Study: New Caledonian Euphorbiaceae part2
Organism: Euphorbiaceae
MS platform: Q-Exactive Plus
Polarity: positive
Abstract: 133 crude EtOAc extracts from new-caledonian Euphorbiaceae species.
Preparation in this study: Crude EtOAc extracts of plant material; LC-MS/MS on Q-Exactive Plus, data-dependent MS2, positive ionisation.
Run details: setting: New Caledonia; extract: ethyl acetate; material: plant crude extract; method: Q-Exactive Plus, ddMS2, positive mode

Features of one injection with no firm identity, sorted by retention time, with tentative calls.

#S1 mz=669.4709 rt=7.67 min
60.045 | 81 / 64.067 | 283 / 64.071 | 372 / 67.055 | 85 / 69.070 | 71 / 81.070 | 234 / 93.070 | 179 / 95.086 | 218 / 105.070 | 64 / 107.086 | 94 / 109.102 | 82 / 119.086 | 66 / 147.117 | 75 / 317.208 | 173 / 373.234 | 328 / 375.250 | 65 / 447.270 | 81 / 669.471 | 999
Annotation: Fragments with one fitting formula: 147.117 C11H15+, 119.086 C9H11+, 109.102 C8H13+, 107.086 C8H11+, 105.070 C8H9+, 95.086 C7H11+, 93.070 C7H9+, 81.070 C6H9+, 69.070 C5H9+, 67.055 C5H7+, 60.045 C2H6NO+.

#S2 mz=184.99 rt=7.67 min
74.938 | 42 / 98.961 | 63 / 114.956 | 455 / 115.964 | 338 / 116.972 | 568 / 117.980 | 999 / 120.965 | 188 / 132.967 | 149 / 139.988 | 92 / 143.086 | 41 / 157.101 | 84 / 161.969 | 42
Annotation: Likely inorganic or metal-containing ion. Estimated probability 0.80.

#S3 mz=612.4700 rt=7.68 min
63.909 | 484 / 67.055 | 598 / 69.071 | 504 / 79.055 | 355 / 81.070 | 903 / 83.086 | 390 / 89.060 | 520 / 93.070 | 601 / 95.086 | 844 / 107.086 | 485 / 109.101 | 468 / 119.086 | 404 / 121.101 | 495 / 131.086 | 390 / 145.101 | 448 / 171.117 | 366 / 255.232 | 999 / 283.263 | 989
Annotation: The ion is C39H63O5+. What was isolated is the M+1 isotope of that ion. Estimated probability 0.96.

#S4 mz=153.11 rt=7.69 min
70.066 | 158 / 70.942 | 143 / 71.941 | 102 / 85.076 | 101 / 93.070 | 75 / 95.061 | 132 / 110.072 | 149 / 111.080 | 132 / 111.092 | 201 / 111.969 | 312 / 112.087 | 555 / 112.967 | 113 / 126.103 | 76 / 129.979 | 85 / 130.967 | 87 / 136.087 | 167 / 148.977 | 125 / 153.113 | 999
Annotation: Fragments with one fitting formula: 85.076 C4H9N2+.

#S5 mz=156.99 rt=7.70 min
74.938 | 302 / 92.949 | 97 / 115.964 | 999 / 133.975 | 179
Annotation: Likely inorganic or metal-containing ion. Estimated probability 0.80.

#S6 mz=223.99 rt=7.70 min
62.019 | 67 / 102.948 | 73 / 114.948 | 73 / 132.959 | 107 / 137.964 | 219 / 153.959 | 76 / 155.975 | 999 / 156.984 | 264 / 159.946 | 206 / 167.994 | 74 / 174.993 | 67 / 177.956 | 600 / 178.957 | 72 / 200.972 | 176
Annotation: Likely inorganic or metal-containing ion. Estimated probability 0.80.

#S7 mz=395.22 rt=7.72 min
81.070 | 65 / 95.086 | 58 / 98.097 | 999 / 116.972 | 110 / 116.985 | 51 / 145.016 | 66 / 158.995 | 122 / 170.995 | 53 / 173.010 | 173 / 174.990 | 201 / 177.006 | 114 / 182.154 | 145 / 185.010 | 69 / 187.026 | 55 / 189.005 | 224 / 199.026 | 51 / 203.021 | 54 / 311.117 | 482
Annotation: Fragments with one fitting formula: 98.097 C6H12N+, 95.086 C7H11+, 81.070 C6H9+.

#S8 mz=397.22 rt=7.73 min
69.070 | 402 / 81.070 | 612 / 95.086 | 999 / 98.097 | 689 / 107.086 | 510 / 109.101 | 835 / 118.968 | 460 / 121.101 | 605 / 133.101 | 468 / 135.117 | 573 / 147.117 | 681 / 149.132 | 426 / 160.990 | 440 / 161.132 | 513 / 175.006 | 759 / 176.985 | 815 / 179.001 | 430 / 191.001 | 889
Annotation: Fragments with one fitting formula: 161.132 C12H17+, 149.132 C11H17+, 147.117 C11H15+, 135.117 C10H15+, 133.101 C10H13+, 109.101 C8H13+, 107.086 C8H11+, 98.097 C6H12N+, 95.086 C7H11+, 81.070 C6H9+, 69.070 C5H9+.

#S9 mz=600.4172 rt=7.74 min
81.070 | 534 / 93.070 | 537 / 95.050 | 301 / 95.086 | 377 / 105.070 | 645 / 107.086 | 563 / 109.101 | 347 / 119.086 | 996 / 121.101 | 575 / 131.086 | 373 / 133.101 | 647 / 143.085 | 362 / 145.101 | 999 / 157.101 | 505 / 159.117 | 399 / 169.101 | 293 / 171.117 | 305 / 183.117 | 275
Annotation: Fragments with one fitting formula: 171.117 C13H15+, 169.101 C13H13+, 159.117 C12H15+, 157.101 C12H13+, 145.101 C11H13+, 143.085 C11H11+, 133.101 C10H13+, 131.086 C10H11+, 119.086 C9H11+, 109.101 C8H13+, 107.086 C8H11+, 105.070 C8H9+, 95.086 C7H11+, 95.050 C6H7O+, 93.070 C7H9+, 81.070 C6H9+.

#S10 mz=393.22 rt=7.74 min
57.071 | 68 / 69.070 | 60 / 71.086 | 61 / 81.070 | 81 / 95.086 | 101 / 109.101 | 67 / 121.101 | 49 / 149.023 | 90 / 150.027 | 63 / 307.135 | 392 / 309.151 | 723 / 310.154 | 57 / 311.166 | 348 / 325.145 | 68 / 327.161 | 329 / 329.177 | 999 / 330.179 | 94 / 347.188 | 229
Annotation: Fragments with one fitting formula: 149.023 C8H5O3+, 109.101 C8H13+, 95.086 C7H11+, 81.070 C6H9+, 71.086 C5H11+, 69.070 C5H9+.

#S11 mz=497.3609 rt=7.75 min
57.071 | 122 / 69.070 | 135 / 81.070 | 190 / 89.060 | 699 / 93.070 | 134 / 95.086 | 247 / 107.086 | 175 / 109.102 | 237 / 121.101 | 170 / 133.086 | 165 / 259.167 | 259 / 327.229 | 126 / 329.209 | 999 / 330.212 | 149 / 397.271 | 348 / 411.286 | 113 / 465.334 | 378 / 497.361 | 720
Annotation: Fragments with one fitting formula: 133.086 C6H13O3+, 109.102 C8H13+, 107.086 C8H11+, 95.086 C7H11+, 93.070 C7H9+, 89.060 C4H9O2+, 81.070 C6H9+, 69.070 C5H9+.

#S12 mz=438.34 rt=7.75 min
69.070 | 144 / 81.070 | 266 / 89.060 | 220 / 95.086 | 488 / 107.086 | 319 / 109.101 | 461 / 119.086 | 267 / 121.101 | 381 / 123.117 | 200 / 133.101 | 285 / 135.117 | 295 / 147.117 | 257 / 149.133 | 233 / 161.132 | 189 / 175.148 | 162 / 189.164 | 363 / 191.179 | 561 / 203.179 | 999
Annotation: Fragments with one fitting formula: 161.132 C12H17+, 149.133 C11H17+, 147.117 C11H15+, 135.117 C10H15+, 133.101 C10H13+, 123.117 C9H15+, 119.086 C9H11+, 109.101 C8H13+, 107.086 C8H11+, 95.086 C7H11+, 89.060 C4H9O2+, 81.070 C6H9+, 69.070 C5H9+.

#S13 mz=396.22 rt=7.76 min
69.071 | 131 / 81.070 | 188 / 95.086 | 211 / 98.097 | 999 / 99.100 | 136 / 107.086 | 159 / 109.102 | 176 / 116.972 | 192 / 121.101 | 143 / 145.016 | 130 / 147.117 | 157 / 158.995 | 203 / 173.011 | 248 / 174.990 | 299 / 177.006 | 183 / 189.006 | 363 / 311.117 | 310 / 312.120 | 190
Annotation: Likely calcium adduct ion: CaC15H38N3O4S+. Estimated probability 0.65.

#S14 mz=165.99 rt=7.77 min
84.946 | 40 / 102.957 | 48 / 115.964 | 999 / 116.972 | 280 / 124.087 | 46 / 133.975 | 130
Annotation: Likely inorganic or metal-containing ion. Estimated probability 0.80.

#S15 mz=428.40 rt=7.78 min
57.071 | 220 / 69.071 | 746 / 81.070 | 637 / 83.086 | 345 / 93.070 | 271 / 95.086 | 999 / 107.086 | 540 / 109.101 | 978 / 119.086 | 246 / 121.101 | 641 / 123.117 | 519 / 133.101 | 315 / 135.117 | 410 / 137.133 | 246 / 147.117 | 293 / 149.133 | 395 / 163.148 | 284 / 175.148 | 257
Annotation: Fragments with one fitting formula: 163.148 C12H19+, 149.133 C11H17+, 147.117 C11H15+, 137.133 C10H17+, 135.117 C10H15+, 133.101 C10H13+, 123.117 C9H15+, 119.086 C9H11+, 109.101 C8H13+, 107.086 C8H11+, 95.086 C7H11+, 93.070 C7H9+, 83.086 C6H11+, 81.070 C6H9+.

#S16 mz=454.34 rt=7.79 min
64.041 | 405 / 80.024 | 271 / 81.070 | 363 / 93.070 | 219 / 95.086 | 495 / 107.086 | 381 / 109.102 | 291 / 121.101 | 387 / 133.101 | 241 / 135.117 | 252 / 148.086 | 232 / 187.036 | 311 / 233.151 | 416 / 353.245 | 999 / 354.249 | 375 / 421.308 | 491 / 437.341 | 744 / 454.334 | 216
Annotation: Ion formula probably C30H45O3+. What was isolated is the M+1 isotope of that ion.

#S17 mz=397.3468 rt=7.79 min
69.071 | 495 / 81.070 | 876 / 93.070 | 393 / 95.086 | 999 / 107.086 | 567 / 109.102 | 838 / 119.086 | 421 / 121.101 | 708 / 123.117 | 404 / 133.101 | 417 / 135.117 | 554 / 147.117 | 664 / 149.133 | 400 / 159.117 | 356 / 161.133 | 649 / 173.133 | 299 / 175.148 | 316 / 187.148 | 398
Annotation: Fragments with one fitting formula: 173.133 C13H17+, 161.133 C12H17+, 159.117 C12H15+, 149.133 C11H17+, 147.117 C11H15+, 135.117 C10H15+, 133.101 C10H13+, 123.117 C9H15+, 119.086 C9H11+, 109.102 C8H13+, 107.086 C8H11+, 95.086 C7H11+, 93.070 C7H9+, 81.070 C6H9+.

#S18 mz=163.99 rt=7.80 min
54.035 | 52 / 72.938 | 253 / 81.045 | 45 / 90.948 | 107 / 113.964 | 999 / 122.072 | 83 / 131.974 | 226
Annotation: Likely inorganic or metal-containing ion. Estimated probability 0.80.

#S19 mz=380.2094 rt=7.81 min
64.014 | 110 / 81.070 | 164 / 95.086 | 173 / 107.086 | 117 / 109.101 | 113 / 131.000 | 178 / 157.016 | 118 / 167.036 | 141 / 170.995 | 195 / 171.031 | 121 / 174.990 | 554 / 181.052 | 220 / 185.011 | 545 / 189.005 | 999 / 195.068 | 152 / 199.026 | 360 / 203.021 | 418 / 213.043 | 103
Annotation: Likely metal adduct ion. Estimated probability 0.54.

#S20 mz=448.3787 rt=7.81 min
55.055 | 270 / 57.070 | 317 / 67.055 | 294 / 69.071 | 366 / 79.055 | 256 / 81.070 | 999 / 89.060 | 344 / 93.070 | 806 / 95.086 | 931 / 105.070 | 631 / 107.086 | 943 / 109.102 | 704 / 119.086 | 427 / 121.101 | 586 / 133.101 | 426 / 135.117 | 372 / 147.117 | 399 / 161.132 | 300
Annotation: Fragments with one fitting formula: 135.117 C10H15+, 119.086 C9H11+, 109.102 C8H13+, 107.086 C8H11+, 105.070 C8H9+, 95.086 C7H11+, 93.070 C7H9+, 89.060 C4H9O2+, 81.070 C6H9+, 79.055 C6H7+, 69.071 C5H9+, 67.055 C5H7+, 57.070 C4H9+.

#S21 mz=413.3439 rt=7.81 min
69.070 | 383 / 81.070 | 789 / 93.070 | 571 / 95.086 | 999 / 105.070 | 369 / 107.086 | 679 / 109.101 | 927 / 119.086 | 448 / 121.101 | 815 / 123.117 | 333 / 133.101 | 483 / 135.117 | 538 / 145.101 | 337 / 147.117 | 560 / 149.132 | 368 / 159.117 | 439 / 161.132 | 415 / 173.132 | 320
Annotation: Fragments with one fitting formula: 173.132 C13H17+, 159.117 C12H15+, 135.117 C10H15+, 133.101 C10H13+, 123.117 C9H15+, 119.086 C9H11+, 109.101 C8H13+, 107.086 C8H11+, 105.070 C8H9+, 95.086 C7H11+, 93.070 C7H9+, 81.070 C6H9+, 69.070 C5H9+.

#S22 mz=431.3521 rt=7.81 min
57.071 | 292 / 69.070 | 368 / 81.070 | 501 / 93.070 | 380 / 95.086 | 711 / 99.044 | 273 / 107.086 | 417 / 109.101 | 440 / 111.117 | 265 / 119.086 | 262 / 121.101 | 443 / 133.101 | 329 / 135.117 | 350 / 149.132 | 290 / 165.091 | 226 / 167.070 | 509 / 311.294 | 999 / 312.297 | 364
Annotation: Fragments with one fitting formula: 149.132 C11H17+, 135.117 C10H15+, 133.101 C10H13+, 119.086 C9H11+, 111.117 C8H15+, 109.101 C8H13+, 107.086 C8H11+, 99.044 C5H7O2+, 95.086 C7H11+, 93.070 C7H9+, 81.070 C6H9+, 69.070 C5H9+.

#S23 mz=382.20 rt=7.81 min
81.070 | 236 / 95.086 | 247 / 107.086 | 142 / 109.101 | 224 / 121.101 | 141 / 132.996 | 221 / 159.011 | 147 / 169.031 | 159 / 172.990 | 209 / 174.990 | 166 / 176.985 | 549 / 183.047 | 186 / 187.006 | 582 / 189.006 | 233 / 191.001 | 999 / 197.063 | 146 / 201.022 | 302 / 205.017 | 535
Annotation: Fragments with one fitting formula: 109.101 C8H13+, 107.086 C8H11+, 95.086 C7H11+, 81.070 C6H9+.

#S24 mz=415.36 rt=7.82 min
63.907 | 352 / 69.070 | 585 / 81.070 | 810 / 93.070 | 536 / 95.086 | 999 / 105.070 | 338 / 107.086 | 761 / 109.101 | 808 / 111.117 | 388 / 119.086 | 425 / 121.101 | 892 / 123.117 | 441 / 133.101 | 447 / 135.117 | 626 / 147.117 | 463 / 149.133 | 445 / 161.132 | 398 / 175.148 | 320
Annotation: Fragments with one fitting formula: 161.132 C12H17+, 149.133 C11H17+, 147.117 C11H15+, 135.117 C10H15+, 133.101 C10H13+, 123.117 C9H15+, 119.086 C9H11+, 111.117 C8H15+, 109.101 C8H13+, 107.086 C8H11+, 105.070 C8H9+, 95.086 C7H11+, 93.070 C7H9+, 81.070 C6H9+, 69.070 C5H9+.

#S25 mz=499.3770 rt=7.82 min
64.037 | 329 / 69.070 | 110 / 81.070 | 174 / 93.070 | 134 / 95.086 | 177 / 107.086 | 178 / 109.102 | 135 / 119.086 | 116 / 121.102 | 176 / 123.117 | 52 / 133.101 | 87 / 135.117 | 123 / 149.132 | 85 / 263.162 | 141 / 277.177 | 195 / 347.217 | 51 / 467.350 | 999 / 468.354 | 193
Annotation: Fragments with one fitting formula: 149.132 C11H17+, 135.117 C10H15+, 133.101 C10H13+, 123.117 C9H15+, 119.086 C9H11+, 109.102 C8H13+, 107.086 C8H11+, 95.086 C7H11+, 93.070 C7H9+, 81.070 C6H9+, 69.070 C5H9+.
